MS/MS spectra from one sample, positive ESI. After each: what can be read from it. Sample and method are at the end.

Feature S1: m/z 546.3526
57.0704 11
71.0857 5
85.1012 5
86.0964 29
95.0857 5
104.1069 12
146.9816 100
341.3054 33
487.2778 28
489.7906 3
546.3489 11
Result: C26H54NNaO7P+; most likely C26H54NO7P as [M+Na]+. No structure assigned. Likely class: Glycerophospholipids. It comes off at 6.7 min.
Peaks: 57.0704 C4H9+; 71.0857 C5H11+; 85.1012 C6H13+; 86.0964 C5H12N+; 95.0857 C7H11+; 104.1069 C5H14NO+; 146.9816 C2H5NaO4P+; 341.3054 C21H41O3+; 487.2778 C23H45NaO7P+ (C3H9N lost); 546.3489 precursor

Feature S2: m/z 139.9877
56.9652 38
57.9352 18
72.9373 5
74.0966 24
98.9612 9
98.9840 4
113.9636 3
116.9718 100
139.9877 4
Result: Reads as inorganic or metal-containing ion. It comes off at 6.7 min.

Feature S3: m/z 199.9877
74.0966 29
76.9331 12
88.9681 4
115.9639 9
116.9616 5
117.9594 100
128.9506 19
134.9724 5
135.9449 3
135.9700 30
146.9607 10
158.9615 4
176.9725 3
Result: Reads as inorganic or metal-containing ion. It comes off at 6.8 min.

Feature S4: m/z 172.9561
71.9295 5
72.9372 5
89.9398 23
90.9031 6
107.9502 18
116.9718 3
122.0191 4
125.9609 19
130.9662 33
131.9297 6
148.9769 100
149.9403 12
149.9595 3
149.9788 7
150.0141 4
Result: Reads as inorganic or metal-containing ion. It comes off at 6.8 min.

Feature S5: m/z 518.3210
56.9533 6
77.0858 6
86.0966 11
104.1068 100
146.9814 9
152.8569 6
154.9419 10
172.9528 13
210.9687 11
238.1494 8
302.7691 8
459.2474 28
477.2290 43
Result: A weak lead: LPC 16:0, C24H50NO7P, [M+Na]+. It comes off at 6.8 min.
Peaks: 86.0966 C5H12N+; 104.1068 C5H14NO+; 146.9814 C2H5NaO4P+; 459.2474 C21H41NaO7P+ (C3H9N lost)

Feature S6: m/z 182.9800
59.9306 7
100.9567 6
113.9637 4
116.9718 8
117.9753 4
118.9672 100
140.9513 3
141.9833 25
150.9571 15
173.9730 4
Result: Reads as inorganic or metal-containing ion. It comes off at 6.8 min.

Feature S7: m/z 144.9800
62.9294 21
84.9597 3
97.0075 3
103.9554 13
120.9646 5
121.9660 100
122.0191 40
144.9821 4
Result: Reads as inorganic or metal-containing ion. It comes off at 6.8 min.

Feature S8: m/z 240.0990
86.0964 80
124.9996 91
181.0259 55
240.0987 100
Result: [M]+ of C8H19NO5P; a weak lead is C[N+](C)(C)CCOP(=O)(O)OCCC=O or something close to it. Likely class: Organic phosphoric acids and derivatives. It comes off at 6.8 min.
Peaks: 86.0964 C5H12N+ (C3H7O5P lost); 124.9996 C2H6O4P+ (C6H13NO lost); 181.0259 C5H10O5P+ (C3H9N lost); 240.0987 precursor
Structure candidates, most likely first: Glycero-3-phosphocholine, C[N+](C)(C)CCOP(=O)([O-])OCC(O)CO as [M+H-H2O]+: 30%; C[N+](C)(C)CCOP(=O)(O)OCCC=O as [M]+: 21%; C[N+](C)(C)CCOP(=O)([O-])OCC1CO1 as [M+H]+: 6%; 2-oxopropyl 2-(trimethylazaniumyl)ethyl phosphate, CC(=O)COP(=O)([O-])OCC[N+](C)(C)C as [M]+: 6%; none of these: 37%

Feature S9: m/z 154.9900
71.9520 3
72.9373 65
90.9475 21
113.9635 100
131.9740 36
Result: Reads as inorganic or metal-containing ion. It comes off at 6.8 min.

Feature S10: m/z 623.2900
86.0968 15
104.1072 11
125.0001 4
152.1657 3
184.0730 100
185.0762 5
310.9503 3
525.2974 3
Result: Formula: undetermined. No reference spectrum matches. It comes off at 6.9 min.

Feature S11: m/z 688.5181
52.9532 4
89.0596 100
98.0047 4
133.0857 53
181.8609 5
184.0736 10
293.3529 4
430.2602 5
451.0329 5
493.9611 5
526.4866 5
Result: Best ion formula, uncertain: C34H74NO12+. A better scan would help confirm this. It comes off at 6.9 min.
Peaks: 89.0596 C4H9O2+; 133.0857 C6H13O3+; 184.0736 C9H12O4+•

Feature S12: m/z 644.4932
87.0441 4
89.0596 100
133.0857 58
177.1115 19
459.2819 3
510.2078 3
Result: C32H70NO11+; most likely C32H66O11 as [M+NH4]+. No structure assigned. Likely class: Organooxygen compounds. It comes off at 6.9 min.
Peaks: 89.0596 C4H9O2+; 133.0857 C6H13O3+; 177.1115 C8H17O4+
Structure candidates for C32H66O11 [M+NH4]+, most likely first: CCCCCCCCCCCCOCCOCCOCCOCCOCCOCCOCCOCCOCCOCCO: 37%; CC(C)CC(C)CC(CC(C)C)OCCOCCOCCOCCOCCOCCOCCOCCOCCOCCO: 6%; CCCCCCCCCCC(C)OCCOCCOCCOCCOCCOCCOCCOCCOCCOCCO (in silico): 4%; none of these: 53%

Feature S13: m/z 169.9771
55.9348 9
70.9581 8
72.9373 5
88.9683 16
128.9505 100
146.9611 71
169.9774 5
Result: Reads as inorganic or metal-containing ion. It comes off at 6.9 min.

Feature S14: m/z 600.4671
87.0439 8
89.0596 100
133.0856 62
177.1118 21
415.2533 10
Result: [M+NH4]+ of C30H62O10; probably Polidocanol, CCCCCCCCCCCCOCCOCCOCCOCCOCCOCCOCCOCCOCCO or a near isomer. Likely class: Organooxygen compounds. It comes off at 6.9 min.
Peaks: 87.0439 C4H7O2+; 89.0596 C4H9O2+; 133.0856 C6H13O3+; 177.1118 C8H17O4+; 415.2533 C18H39O10+ (C12H27N lost)
Structure candidates for C30H62O10 [M+NH4]+, most likely first: Polidocanol, CCCCCCCCCCCCOCCOCCOCCOCCOCCOCCOCCOCCOCCO: 85%; none of these: 15%

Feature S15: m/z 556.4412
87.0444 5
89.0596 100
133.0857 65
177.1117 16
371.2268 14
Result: [M+NH4]+ of C28H58O9; probably Octaethylene glycol monododecyl ether, CCCCCCCCCCCCOCCOCCOCCOCCOCCOCCOCCOCCO or a near isomer. Likely class: Organooxygen compounds. It comes off at 6.9 min.
Peaks: 87.0444 C4H7O2+; 89.0596 C4H9O2+; 133.0857 C6H13O3+; 177.1117 C8H17O4+; 371.2268 C16H35O9+ (C12H27N lost)
Structure candidates for C28H58O9 [M+NH4]+, most likely first: Octaethylene glycol monododecyl ether, CCCCCCCCCCCCOCCOCCOCCOCCOCCOCCOCCOCCO: 75%; none of these: 25%

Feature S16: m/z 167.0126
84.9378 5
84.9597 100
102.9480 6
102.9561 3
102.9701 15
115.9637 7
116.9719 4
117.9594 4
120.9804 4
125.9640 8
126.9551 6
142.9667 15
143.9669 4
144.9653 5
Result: Reads as inorganic or metal-containing ion. It comes off at 6.9 min.

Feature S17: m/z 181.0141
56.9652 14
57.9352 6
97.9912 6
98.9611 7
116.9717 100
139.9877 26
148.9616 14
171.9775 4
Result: Reads as inorganic or metal-containing ion. It comes off at 6.9 min.

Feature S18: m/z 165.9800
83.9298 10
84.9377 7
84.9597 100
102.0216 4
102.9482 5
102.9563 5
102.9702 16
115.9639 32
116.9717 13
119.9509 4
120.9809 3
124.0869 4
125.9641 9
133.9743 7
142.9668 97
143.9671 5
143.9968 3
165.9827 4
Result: Reads as inorganic or metal-containing ion. It comes off at 6.9 min.

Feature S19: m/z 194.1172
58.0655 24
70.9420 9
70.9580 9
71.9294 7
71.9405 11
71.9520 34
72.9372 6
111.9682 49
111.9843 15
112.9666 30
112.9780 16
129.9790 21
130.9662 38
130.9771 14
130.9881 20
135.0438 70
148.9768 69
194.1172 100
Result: [M]+ of C11H16NO2; best candidate, uncertain: (4-carboxyphenyl)methyl-trimethylazanium, C[N+](C)(C)Cc1ccc(C(=O)O)cc1. Much of the strong signal is not assigned to this ion. It comes off at 6.9 min.

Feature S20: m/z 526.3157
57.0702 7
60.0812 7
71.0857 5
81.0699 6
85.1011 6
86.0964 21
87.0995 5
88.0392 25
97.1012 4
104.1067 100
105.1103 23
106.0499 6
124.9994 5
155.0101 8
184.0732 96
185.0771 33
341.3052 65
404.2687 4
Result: A weak lead: LPS 18:0, C24H48NO9P, [M+H]+. It comes off at 6.9 min.
Peaks: 57.0702 C4H9+; 60.0812 C3H10N+; 71.0857 C5H11+; 81.0699 C6H9+; 85.1011 C6H13+; 86.0964 C5H12N+; 88.0392 C3H6NO2+; 97.1012 C7H13+; 104.1067 C5H14NO+; 106.0499 C3H8NO3+; 124.9994 C2H6O4P+; 155.0101 C3H8O5P+; 184.0732 C5H15NO4P+; 341.3052 C21H41O3+ (C3H8NO6P lost)

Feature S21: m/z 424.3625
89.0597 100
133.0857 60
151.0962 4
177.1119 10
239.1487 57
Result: [M+NH4]+ of C22H46O6; probably Laureth-5, CCCCCCCCCCCCOCCOCCOCCOCCOCCO or a near isomer. Likely class: Organooxygen compounds. It comes off at 7.0 min.
Peaks: 239.1487 C10H23O6+ (C12H27N lost)
Structure candidates for C22H46O6 [M+NH4]+, most likely first: Laureth-5, CCCCCCCCCCCCOCCOCCOCCOCCOCCO: 49%; CCCCCCCCCCC(C)OCCOCCOCCOCCOCCO: 17%; CCCCCCCCCC(CC)OCCOCCOCCOCCOCCO: 9%; CCCCCCCC(CCCC)OCCOCCOCCOCCOCCO: 4%; none of these: 21%

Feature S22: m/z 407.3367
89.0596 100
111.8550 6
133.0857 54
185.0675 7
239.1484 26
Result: [M+H]+ of C22H46O6; probably Laureth-5, CCCCCCCCCCCCOCCOCCOCCOCCOCCO or a near isomer. Likely class: Organooxygen compounds. It comes off at 7.0 min.
Peaks: 239.1484 C10H23O6+ (C12H24 lost)
Structure candidates for C22H46O6 [M+H]+, most likely first: Laureth-5, CCCCCCCCCCCCOCCOCCOCCOCCOCCO: 74%; none of these: 26%

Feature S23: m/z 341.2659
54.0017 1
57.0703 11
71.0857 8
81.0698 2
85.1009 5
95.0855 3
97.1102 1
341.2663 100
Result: [M+Na]+ of C18H38O4; a weak lead is Triethylene Glycol Monododecyl Ether, CCCCCCCCCCCCOCCOCCOCCO or something close to it. Another ion of the same compound would help confirm this. It comes off at 7.0 min.
Peaks: 57.0703 C4H9+; 71.0857 C5H11+; 81.0698 C6H9+; 85.1009 C6H13+; 95.0855 C7H11+; 341.2663 precursor

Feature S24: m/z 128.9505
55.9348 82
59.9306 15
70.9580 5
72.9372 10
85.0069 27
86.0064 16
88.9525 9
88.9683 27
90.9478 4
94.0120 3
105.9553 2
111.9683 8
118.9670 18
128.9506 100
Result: Reads as inorganic or metal-containing ion. It comes off at 7.0 min.

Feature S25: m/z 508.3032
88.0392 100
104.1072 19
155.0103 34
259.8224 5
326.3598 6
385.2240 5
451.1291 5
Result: Best ion formula, uncertain: C24H47NO8P+. Likely class: Glycerophospholipids. It comes off at 7.1 min.
Peaks: 88.0392 C3H6NO2+; 104.1072 C5H14NO+; 155.0103 C3H8O5P+

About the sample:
Organism or sample type: Mus musculus
Acquired on: Q Exactive
Sample metadata: method: C18 reverse phase, positive ESI, Q Exactive; extract: methanol-water (1:1); sex: female; material: uterine cervix
Study: ABX 3D Mouse Plates 17-21
